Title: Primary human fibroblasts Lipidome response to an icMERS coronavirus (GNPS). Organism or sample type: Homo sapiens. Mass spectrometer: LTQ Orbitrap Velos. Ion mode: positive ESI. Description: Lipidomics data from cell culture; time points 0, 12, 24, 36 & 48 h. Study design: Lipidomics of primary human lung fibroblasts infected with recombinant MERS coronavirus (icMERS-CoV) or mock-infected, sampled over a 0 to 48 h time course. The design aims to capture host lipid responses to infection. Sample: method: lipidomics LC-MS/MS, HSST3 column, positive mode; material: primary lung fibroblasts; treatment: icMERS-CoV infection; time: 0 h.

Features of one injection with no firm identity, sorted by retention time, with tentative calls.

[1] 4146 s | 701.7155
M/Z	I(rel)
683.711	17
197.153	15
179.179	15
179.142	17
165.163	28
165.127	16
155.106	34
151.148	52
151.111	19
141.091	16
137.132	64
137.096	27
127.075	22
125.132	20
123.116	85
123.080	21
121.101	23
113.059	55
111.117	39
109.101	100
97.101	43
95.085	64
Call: Tentative composition C48H93O2+. This ion alone may not settle the call.
Peak assignments: 95.085: C7H11+; 97.101: C7H13+; 109.101: C8H13+; 111.117: C8H15+; 113.059: C6H9O2+; 121.101: C9H13+; 123.080: C8H11O+; 123.116: C9H15+; 125.132: C9H17+; 127.075: C7H11O2+; 137.096: C9H13O+; 137.132: C10H17+; 141.091: C8H13O2+; 151.111: C10H15O+; 151.148: C11H19+; 155.106: C9H15O2+; 165.127: C11H17O+; 165.163: C12H21+; 179.142: C12H19O+; 179.179: C13H23+; 197.153: C12H21O2+

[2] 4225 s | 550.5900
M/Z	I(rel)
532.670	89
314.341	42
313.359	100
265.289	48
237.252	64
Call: Tentative composition C37H76NO+. A better scan would help confirm this.

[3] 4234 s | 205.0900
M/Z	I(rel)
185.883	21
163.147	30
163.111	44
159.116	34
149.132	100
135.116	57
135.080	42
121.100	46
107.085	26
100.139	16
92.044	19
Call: No annotation.

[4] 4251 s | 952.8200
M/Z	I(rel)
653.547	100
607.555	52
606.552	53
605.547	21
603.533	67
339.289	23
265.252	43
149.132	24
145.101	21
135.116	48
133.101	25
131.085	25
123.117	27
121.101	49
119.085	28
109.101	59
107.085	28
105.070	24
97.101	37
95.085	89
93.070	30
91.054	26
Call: Fragments with one fitting formula: 149.132 C11H17+, 145.101 C11H13+, 135.116 C10H15+, 133.101 C10H13+, 131.085 C10H11+, 123.117 C9H15+, 121.101 C9H13+, 119.085 C9H11+, 109.101 C8H13+, 107.085 C8H11+, 105.070 C8H9+, 97.101 C7H13+, 95.085 C7H11+, 93.070 C7H9+, 91.054 C7H7+.

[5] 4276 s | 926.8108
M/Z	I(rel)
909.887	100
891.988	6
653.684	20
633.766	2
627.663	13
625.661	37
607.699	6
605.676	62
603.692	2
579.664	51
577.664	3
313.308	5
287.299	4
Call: Tentative composition C59H108NO6+.

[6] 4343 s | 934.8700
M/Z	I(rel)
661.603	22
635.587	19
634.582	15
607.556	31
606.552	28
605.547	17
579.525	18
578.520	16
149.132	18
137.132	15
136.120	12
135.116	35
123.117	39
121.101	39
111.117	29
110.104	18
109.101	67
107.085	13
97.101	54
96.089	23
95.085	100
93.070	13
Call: Fragments with one fitting formula: 149.132 C11H17+, 137.132 C10H17+, 135.116 C10H15+, 123.117 C9H15+, 121.101 C9H13+, 111.117 C8H15+, 109.101 C8H13+, 107.085 C8H11+, 97.101 C7H13+, 95.085 C7H11+, 93.070 C7H9+.

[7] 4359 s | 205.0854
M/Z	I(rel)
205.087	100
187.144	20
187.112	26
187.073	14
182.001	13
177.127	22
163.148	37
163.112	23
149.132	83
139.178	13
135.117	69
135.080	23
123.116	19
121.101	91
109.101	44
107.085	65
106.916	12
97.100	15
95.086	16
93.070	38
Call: Ion formula C12H13O3+; adduct and structure open.

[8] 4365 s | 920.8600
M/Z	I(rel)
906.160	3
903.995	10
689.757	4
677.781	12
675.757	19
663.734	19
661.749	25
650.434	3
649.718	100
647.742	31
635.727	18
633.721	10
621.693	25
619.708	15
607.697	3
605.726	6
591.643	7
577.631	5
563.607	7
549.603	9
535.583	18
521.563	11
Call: Tentative composition C58H114NO6+. Class: Glycerolipids.
Peak assignments: 521.563: C36H73O+; 535.583: C37H75O+; 563.607: C39H79O+; 577.631: C40H81O+; 591.643: C41H83O+; 619.708: C44H91+; 621.693: C43H89O+; 633.721: C45H93+; 647.742: C46H95+; 649.718: C45H93O+; 663.734: C46H95O+
